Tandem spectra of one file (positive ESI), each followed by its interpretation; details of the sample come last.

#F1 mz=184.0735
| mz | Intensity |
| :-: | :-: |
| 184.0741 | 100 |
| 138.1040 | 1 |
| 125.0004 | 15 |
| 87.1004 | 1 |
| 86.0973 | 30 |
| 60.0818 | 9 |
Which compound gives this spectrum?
Low-mass fragments fit 86.0973 C5H12N+, 60.0818 C3H10N+. Retention 20.7 min.

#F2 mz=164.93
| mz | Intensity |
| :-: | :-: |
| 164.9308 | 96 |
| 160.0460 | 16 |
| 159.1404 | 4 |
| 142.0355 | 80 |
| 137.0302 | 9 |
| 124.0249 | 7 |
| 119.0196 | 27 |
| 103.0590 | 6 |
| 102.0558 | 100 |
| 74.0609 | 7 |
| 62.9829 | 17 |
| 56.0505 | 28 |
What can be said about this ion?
No annotation. Retention 19.6 min.

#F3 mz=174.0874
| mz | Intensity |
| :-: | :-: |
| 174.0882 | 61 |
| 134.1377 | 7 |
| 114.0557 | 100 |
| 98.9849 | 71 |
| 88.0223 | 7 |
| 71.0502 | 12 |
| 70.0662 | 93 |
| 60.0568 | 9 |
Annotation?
Low-mass fragments fit 114.0557 C5H8NO2+, 71.0502 C4H7O+, 70.0662 C4H8N+. Possible markers: 70.0662 (proline immonium). Retention 21.6 min.

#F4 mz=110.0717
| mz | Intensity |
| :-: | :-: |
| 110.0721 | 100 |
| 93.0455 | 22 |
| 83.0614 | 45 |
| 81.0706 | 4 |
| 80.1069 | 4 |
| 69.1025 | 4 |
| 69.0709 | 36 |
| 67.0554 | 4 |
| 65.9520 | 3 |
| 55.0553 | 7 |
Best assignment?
Low-mass fragments fit 93.0455 C5H5N2+, 83.0614 C4H7N2+, 81.0706 C6H9+, 69.0709 C5H9+, 55.0553 C4H7+. Retention 20.5 min.

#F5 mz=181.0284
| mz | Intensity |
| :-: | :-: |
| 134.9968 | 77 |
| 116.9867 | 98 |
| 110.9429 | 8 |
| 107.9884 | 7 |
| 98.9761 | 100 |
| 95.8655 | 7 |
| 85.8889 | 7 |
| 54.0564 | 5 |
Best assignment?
Likely inorganic or metal-containing ion. Confidence 0.80. Retention 19.7 min.

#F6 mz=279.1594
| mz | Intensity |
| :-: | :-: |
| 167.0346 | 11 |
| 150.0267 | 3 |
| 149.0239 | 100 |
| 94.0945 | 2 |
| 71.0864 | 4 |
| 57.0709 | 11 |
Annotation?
Low-mass fragments fit 57.0709 C4H9+. Retention 19.8 min.

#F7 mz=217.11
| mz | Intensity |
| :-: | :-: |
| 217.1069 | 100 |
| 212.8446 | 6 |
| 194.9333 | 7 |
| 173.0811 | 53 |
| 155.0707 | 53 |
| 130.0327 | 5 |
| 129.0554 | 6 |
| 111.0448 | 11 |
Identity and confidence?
No annotation. Retention 21.0 min.

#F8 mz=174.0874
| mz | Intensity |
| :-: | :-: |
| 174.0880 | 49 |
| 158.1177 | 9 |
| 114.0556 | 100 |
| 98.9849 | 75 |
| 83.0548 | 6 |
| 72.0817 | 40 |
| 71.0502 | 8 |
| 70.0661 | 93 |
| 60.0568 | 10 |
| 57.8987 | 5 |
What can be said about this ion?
Low-mass fragments fit 114.0556 C5H8NO2+, 72.0817 C4H10N+, 71.0502 C4H7O+, 70.0661 C4H8N+. Possible markers: 70.0661 (proline immonium). Retention 20.6 min.

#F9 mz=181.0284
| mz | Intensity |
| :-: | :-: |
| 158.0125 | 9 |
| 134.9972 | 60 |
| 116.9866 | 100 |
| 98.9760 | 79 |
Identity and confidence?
Likely calcium adduct ion: CaC6H9N2O2+. Confidence 0.89. Retention 19.4 min.

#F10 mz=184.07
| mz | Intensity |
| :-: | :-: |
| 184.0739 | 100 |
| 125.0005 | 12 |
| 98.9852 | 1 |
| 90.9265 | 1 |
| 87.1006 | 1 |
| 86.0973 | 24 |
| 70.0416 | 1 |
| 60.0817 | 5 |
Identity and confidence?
Low-mass fragments fit 60.0817 C3H10N+. Retention 20.5 min.

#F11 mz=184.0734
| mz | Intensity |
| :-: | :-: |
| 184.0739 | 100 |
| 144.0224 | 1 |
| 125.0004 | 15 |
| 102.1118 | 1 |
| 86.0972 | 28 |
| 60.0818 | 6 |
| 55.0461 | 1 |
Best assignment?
Low-mass fragments fit 86.0972 C5H12N+, 60.0818 C3H10N+. Retention 21.0 min.

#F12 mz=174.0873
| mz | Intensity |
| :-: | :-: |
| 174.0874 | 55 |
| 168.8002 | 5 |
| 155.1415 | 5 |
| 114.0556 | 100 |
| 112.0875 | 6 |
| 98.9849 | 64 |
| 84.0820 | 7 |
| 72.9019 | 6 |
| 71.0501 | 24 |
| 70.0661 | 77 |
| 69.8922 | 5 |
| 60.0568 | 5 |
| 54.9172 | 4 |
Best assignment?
Low-mass fragments fit 114.0556 C5H8NO2+, 71.0501 C4H7O+, 70.0661 C4H8N+. Possible markers: 70.0661 (proline immonium). Retention 19.7 min.

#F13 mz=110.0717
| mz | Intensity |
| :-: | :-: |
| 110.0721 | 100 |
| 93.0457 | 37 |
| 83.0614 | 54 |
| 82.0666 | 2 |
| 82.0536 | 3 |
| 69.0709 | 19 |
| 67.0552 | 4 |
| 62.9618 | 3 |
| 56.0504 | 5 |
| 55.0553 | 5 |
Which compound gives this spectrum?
Low-mass fragments fit 83.0614 C4H7N2+, 69.0709 C5H9+, 67.0552 C5H7+, 56.0504 C3H6N+, 55.0553 C4H7+. Retention 19.5 min.

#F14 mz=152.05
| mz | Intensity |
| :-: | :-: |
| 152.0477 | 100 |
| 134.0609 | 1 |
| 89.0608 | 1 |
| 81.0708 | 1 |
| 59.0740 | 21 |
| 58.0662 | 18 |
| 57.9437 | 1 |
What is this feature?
Low-mass fragments fit 89.0608 C4H9O2+, 58.0662 C3H8N+. Retention 21.3 min.

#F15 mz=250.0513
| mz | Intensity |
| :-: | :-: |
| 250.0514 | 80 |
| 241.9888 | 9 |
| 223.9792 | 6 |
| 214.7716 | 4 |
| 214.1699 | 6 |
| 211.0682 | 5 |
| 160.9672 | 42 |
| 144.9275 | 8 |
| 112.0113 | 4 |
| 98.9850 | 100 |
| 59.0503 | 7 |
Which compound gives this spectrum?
Likely inorganic or metal-containing ion. Confidence 0.80. Retention 20.7 min.

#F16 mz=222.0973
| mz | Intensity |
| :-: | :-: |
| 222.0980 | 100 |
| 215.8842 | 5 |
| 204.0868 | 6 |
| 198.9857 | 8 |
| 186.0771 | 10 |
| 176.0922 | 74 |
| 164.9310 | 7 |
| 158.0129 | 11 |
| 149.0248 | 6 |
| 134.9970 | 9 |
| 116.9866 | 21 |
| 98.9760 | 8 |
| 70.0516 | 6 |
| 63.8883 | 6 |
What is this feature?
Unknown. Retention 19.8 min.

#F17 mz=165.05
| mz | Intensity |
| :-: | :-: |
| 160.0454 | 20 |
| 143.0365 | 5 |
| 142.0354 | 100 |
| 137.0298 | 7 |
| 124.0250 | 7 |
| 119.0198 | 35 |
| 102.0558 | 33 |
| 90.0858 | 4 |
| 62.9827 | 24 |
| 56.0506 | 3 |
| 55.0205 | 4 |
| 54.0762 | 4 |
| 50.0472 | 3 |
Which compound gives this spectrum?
Likely magnesium adduct ion: MgC6H9N2O2+. Confidence 0.94. Retention 21.5 min.

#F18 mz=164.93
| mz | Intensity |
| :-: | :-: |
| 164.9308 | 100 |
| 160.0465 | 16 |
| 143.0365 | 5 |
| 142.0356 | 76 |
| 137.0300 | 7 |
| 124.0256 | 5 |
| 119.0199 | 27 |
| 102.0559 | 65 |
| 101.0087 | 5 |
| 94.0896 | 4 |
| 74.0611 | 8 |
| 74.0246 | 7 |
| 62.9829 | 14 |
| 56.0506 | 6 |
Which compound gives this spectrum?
No annotation. Retention 20.4 min.

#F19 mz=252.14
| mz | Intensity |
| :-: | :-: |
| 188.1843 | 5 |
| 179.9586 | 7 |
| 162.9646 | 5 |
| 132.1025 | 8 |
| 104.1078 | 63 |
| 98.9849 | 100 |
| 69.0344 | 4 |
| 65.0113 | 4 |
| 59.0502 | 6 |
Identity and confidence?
Low-mass fragments fit 132.1025 C6H14NO2+, 104.1078 C5H14NO+, 59.0502 C3H7O+. Possible markers: 104.1078 (choline). Retention 19.2 min.

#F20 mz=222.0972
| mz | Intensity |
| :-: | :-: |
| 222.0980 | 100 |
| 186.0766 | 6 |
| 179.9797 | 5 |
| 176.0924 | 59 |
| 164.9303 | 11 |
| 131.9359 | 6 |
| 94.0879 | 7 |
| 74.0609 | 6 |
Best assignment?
Low-mass fragments fit 74.0609 C3H8NO+. Retention 21.5 min.

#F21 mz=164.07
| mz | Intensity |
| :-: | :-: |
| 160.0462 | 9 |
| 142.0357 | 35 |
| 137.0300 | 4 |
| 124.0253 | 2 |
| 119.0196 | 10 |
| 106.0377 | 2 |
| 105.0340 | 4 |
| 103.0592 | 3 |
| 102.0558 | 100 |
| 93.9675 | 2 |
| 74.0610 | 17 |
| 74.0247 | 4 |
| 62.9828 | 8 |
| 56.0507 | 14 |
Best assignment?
Low-mass fragments fit 102.0558 C4H8NO2+, 74.0610 C3H8NO+. Retention 19.7 min.

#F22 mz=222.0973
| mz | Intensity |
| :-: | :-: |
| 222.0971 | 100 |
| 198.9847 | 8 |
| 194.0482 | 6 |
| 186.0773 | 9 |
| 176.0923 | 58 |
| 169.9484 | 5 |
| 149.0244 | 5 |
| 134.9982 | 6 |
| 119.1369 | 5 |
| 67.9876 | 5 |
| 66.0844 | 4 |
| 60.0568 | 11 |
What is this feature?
Unassigned. Retention 20.9 min.

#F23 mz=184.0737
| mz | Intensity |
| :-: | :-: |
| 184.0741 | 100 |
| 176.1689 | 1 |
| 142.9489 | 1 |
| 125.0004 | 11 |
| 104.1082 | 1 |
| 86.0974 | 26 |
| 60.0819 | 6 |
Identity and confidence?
Low-mass fragments fit 86.0974 C5H12N+, 60.0819 C3H10N+. Retention 20.0 min.

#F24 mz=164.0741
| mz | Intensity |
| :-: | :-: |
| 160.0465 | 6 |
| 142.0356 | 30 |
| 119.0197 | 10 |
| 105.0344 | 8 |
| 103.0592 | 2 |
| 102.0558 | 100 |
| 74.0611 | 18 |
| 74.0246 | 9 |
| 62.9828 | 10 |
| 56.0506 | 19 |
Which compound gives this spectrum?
Low-mass fragments fit 102.0558 C4H8NO2+, 74.0611 C3H8NO+, 74.0246 C2H4NO2+. Retention 19.5 min.

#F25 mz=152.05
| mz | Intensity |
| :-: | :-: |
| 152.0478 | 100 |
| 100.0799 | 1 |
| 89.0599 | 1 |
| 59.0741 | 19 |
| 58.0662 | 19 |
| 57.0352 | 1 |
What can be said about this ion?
Low-mass fragments fit 89.0599 C4H9O2+, 58.0662 C3H8N+. Retention 19.7 min.

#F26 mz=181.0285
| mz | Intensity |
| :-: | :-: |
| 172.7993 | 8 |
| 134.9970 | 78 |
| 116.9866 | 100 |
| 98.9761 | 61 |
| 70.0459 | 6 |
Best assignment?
Likely inorganic or metal-containing ion. Confidence 0.80. Retention 20.4 min.

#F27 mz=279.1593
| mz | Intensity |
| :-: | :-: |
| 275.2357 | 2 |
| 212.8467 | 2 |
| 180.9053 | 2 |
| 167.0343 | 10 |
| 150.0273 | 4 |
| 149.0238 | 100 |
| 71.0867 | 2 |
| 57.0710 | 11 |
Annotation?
Low-mass fragments fit 57.0710 C4H9+. Retention 21.3 min.

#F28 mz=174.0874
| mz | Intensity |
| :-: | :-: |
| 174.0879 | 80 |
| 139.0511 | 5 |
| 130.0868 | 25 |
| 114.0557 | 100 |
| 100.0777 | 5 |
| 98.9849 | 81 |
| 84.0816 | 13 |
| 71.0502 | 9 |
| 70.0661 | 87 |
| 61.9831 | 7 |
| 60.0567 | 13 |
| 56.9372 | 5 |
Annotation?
Low-mass fragments fit 130.0868 C6H12NO2+, 114.0557 C5H8NO2+, 71.0502 C4H7O+, 70.0661 C4H8N+. Possible markers: 70.0661 (proline immonium). Retention 19.3 min.

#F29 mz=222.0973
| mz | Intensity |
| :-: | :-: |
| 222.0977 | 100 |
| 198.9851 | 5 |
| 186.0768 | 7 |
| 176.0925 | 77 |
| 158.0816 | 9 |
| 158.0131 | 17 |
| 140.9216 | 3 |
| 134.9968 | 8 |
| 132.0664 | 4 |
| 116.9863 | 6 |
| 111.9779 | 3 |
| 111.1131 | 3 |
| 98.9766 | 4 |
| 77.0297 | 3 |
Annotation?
Low-mass fragments fit 132.0664 C5H10NO3+. Retention 19.4 min.

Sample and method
MS platform: Q Exactive
Preparation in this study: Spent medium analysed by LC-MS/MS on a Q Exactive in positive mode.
Run type: medium control
Treatment: no bacteria (control)
Method: Q Exactive, positive mode, LC-MS/MS
Material: spent medium
Study: Avena isolates exudates uptake
Tags: Avena, isolates, exudates, uptake
